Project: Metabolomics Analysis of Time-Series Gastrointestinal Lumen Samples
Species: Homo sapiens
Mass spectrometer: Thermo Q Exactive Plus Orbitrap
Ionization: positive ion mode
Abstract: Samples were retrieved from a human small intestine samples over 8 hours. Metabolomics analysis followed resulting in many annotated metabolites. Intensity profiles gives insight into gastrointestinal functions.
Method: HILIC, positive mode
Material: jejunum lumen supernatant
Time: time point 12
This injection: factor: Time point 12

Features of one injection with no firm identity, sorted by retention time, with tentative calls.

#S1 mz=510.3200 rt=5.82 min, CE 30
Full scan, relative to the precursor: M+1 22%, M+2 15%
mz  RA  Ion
184.0738  999  C5H15NO4P+
104.1072  894  C5H14NO+
510.3226  459  precursor
86.0966  150  C5H12N+
492.3084  68  C24H47NO7P+ (H2O lost)
125.0004  53  C2H6O4P+
60.0812  46  C3H10N+
412.3251  29
196.7794  28
336.2425  23
258.1108  22
447.2983  21
430.3358  12
327.2538  12
95.0853  11
-> Tentatively the lipid LPC 16:1;O (C24H48NO8P, [M+H]+). (p = 0.95)

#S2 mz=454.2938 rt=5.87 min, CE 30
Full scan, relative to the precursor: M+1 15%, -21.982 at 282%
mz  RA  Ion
313.2743  999  C19H37O3+
62.0603  200  C2H8NO+
282.2799  81  C18H36NO+
57.0702  75  C4H9+
71.0857  65  C5H11+
393.2395  49
155.0111  48  C3H8O5P+
85.1013  45  C6H13+
436.2841  44  C21H43NO6P+ (H2O lost)
95.0858  41  C7H11+
83.0857  27
109.1011  25
81.0701  23
216.0639  13
239.2380  12
57.0339  12
97.1015  12
454.2919  12  precursor
-> Likely the lipid LPE 16:0 (C21H44NO7P, [M+H]+). (p = 0.81)

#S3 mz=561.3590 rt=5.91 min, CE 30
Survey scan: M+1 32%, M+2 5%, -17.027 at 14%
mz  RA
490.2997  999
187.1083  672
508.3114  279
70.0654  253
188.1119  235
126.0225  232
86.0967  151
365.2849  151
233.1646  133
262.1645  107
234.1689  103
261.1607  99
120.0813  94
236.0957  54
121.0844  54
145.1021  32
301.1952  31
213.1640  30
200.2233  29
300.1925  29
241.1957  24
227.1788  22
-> Low-mass fragments fit 120.0813 C8H10N+, 86.0967 C5H12N+, 70.0654 C4H8N+. Commonly read as 86.0967 (leucine or isoleucine immonium), 70.0654 (proline immonium), though other structures fit. No confident formula. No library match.

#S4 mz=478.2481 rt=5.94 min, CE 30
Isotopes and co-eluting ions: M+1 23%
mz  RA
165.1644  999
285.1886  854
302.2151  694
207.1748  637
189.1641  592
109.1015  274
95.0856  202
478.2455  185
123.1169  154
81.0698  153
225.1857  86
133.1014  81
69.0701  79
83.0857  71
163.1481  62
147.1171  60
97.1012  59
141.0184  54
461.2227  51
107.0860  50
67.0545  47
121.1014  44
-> Losses from the precursor: C6H8O6 to 302.2151. Formula candidates: C22H40NO8S+ 0.70. Assuming C22H40NO8S+: fragments: 461.2227 C22H37O8S+, 302.2151 C16H32NO2S+, 285.1886 C16H29O2S+, 225.1857 C14H25O2+, 207.1748 C14H23O+, 189.1641 C14H21+, 165.1644 C12H21+, 163.1481 C12H19+, 147.1171 C11H15+, 141.0184 C6H5O4+, 133.1014 C10H13+, 123.1169 C9H15+, 121.1014 C9H13+, 109.1015 C8H13+, 107.0860 C8H11+, 97.1012 C7H13+, 95.0856 C7H11+, 83.0857 C6H11+, 81.0698 C6H9+, 69.0701 C5H9+, 67.0545 C5H7+. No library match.

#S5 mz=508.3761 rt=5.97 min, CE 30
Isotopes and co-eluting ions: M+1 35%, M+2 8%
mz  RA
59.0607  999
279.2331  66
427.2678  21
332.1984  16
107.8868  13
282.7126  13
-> Formula candidates: C28H50N3O5+ 0.66. If right, neutral C28H49N3O5, [M+H]+. Assuming C28H50N3O5+: fragments: 279.2331 C18H31O2+, 59.0607 C2H7N2+. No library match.

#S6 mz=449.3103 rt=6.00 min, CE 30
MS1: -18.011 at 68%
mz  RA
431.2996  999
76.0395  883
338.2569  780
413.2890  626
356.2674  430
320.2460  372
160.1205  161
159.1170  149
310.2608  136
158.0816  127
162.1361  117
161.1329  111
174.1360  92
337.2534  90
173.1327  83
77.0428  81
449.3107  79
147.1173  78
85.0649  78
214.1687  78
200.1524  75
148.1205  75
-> Ion formula C26H42NO5+; adduct and structure open. What was isolated is the M+1 isotope of that ion.

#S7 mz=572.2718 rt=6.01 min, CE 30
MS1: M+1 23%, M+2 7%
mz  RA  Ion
197.0814  999  C10H13O4+
59.0607  26
474.3585  22
195.1388  21
151.0755  17
169.0866  13
135.1175  13
185.0807  12
-> Best ion formula, uncertain: C27H42NO12+. (p = 0.81)

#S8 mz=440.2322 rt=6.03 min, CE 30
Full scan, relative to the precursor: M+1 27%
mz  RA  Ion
360.2753  999  C19H38NO5+ (SO3 lost)
85.0286  478  C4H5O2+
60.0811  83  C3H10N+
283.1914  80  C16H27O4+
181.1591  29
163.1485  16
184.0744  14
342.2664  10
-> Likely formula C19H37NO8S ([M+H]+, ion C19H38NO8S+). Likely class: Fatty Acyls. (p = 0.89).
Ranked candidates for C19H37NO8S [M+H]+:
C[N+](C)(C)CC(CC(=O)[O-])OC(=O)CCCCCCCCCCCOS(=O)(=O)O (in silico) (0.12)
CC(CCCCCCCCCC(=O)OC(CC(=O)[O-])C[N+](C)(C)C)OS(=O)(=O)O (in silico) (0.05)
CCCC(CCCCCCCC(=O)OC(CC(=O)[O-])C[N+](C)(C)C)OS(=O)(=O)O (in silico) (0.03)
something else (0.80)

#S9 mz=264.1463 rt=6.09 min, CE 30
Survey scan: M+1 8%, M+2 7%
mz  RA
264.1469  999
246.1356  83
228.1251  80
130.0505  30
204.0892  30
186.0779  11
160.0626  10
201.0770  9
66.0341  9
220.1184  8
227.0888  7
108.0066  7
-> Losses from the precursor: H2O to 246.1356, 2 H2O to 228.1251. Low-mass fragments fit 160.0626 C7H6N5+, 130.0505 C5H8NO3+, 66.0341 C4H4N+. No confident formula. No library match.

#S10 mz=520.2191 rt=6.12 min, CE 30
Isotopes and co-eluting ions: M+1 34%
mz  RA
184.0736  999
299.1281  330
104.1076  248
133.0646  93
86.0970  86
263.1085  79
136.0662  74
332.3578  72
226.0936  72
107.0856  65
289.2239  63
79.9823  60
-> Low-mass fragments fit 107.0856 C8H11+, 104.1076 C5H14NO+, 86.0970 C5H12N+. Commonly read as 104.1076 (choline), though other structures fit. No confident formula. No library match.

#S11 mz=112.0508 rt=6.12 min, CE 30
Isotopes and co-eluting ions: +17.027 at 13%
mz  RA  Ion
112.0508  999  precursor
95.0242  129  C4H3N2O+ (NH3 lost)
69.0450  53  C3H5N2+ (HNCO lost)
94.0401  14  C4H4N3+ (H2O lost)
-> Likely Cytosine, N=c1ccnc(O)[nH]1 (C4H5N3O, [M+H]+). Likely class: Diazines. (p = 0.75).
Ranked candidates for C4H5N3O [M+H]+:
Cytosine, N=c1ccnc(O)[nH]1 (0.75)
something else (0.25)

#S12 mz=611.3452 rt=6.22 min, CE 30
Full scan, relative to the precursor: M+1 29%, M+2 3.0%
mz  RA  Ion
611.3451  999  precursor
345.1818  625  C19H25N2O4+
470.2659  506  C26H36N3O5+
486.2606  333  C26H36N3O6+
166.0868  78  C9H12NO2+
180.1021  38  C10H14NO2+
142.0870  35  C7H12NO2+
124.0759  28  C7H10NO+
67.9242  27
196.9758  23
126.0914  16
83.0859  10
327.1697  9
54.0270  9
344.1746  8
152.8302  8
285.1608  8
470.1858  8
178.0871  7
303.1726  7
-> Likely formula C33H46N4O7 ([M+H]+, ion C33H47N4O7+). Likely class: Tetrapyrroles and derivatives. (p = 0.87).
Ranked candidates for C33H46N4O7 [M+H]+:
CCC1C(C=C2NC(Cc3[nH]c(CC4NC(=O)C(C(C)O)=C4C)c(C)c3CCC(=O)O)=C(CCC(=O)O)C2C)NC(=O)C1C (0.09)
CCC1C(CC2=NC(Cc3[nH]c(CC4NC(=O)C(CCO)=C4C)c(C)c3CCC(=O)O)C(CCC(=O)O)=C2C)NC(=O)C1C (in silico) (0.07)
CCC1=C(C)C(Cc2[nH]c(Cc3[nH]c(CC4NC(=O)C(C)C4CCO)c(C)c3CCC(=O)O)c(CCC(=O)O)c2C)NC1=O (in silico) (0.04)
something else (0.80)

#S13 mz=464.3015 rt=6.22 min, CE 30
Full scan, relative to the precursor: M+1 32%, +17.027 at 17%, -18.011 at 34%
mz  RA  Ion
428.2805  999  C26H38NO4+ (2 H2O lost)
335.2375  787  C24H31O+
410.2695  482  C26H36NO3+ (3 H2O lost)
353.2489  424  C24H33O2+
158.0816  353  C7H12NO3+
76.0394  307  C2H6NO2+
126.0223  287
317.2260  196
339.2700  146  C24H35O+
446.2899  131  C26H40NO5+ (H2O lost)
227.1441  122  C16H19O+
201.1645  111  C15H21+
161.1329  108  C12H17+
215.1796  103  C16H23+
159.1172  97  C12H15+
208.0641  90
199.1487  85  C15H19+
197.1326  81  C15H17+
321.2557  78
307.2418  78
95.0854  77  C7H11+
209.1329  75  C16H17+
-> [M+H]+ of C26H41NO6; a weak lead is 7-oxo-glycodeoxycholate, CC(CCC(=O)NCC(=O)O)C1CCC2C3C(=O)CC4CC(O)CCC4(C)C3CC(O)C12C or something close to it. Likely class: Steroids and steroid derivatives. (p = 0.50)

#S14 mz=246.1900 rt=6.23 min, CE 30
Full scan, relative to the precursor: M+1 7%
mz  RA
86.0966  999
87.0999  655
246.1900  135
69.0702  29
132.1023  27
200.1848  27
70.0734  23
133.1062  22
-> Likely formula C12H24N2O3 ([M+H]+, ion C12H25N2O3+). Likely class: Carboxylic acids and derivatives. What was isolated is the M+1 isotope of that ion. (p = 0.93)

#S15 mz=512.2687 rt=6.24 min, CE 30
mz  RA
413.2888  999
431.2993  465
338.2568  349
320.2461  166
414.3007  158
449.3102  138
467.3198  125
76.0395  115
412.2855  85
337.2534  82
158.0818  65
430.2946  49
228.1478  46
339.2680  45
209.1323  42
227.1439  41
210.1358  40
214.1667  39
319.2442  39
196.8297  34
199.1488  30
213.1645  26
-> Best ion formula, uncertain: C26H42NO7S+. This ion alone may not settle the call. The spectrum may be mixed.

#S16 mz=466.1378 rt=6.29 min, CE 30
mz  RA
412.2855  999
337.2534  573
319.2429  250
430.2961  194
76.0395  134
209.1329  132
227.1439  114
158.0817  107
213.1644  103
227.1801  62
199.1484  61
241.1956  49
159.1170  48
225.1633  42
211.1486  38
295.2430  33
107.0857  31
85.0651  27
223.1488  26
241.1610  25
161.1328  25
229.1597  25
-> Low-mass fragments fit 158.0817 C7H12NO3+, 76.0395 C2H6NO2+. No confident formula. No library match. The spectrum may be mixed.

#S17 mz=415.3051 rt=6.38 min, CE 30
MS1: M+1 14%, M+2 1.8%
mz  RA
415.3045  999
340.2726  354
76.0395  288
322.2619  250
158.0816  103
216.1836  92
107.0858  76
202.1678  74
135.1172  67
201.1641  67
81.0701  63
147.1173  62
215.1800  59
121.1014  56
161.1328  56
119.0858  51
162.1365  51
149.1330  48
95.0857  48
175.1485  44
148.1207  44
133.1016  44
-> Best ion formula, uncertain: C23H43O6+. May be an in-source fragment.

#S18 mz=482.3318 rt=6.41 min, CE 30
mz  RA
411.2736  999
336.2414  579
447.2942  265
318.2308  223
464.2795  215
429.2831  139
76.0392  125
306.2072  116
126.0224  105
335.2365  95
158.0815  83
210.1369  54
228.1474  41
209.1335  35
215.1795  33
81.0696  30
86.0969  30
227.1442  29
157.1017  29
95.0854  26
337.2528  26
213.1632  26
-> Ion formula C26H45N2O6+; adduct and structure open. What was isolated is the M+1 isotope of that ion.

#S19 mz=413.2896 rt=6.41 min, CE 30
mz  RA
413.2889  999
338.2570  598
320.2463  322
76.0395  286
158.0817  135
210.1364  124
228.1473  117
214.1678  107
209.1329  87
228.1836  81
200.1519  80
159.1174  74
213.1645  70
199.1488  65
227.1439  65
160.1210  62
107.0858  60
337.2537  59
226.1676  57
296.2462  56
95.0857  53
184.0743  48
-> Best ion formula, uncertain: C26H38NO3+. What was isolated is the M+1 isotope of that ion.

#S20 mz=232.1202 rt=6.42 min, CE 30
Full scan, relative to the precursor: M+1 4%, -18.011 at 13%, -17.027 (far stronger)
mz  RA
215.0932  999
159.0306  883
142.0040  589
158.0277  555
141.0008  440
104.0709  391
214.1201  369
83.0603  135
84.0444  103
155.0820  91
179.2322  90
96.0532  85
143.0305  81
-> Losses from the precursor: NH3 to 215.0932. Low-mass fragments fit 155.0820 C7H11N2O2+, 84.0444 C4H6NO+, 83.0603 C4H7N2+. No confident formula. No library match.

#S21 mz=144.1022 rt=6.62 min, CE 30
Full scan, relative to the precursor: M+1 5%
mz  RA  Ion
98.0966  999  C6H12N+ (CH2O2 lost)
144.1023  464  precursor
127.8804  25
-> Ion formula C7H14NO2+; adduct and structure open. A better scan would help confirm this. (p = 0.97)

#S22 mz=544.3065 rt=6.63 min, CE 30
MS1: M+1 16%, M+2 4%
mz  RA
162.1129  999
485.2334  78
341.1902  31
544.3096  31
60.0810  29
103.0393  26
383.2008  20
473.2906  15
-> Formula candidates: C34H42NO5+ 0.58. Assuming C34H42NO5+: fragments: 485.2334 C31H33O5+, 162.1129 C7H16NO3+. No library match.
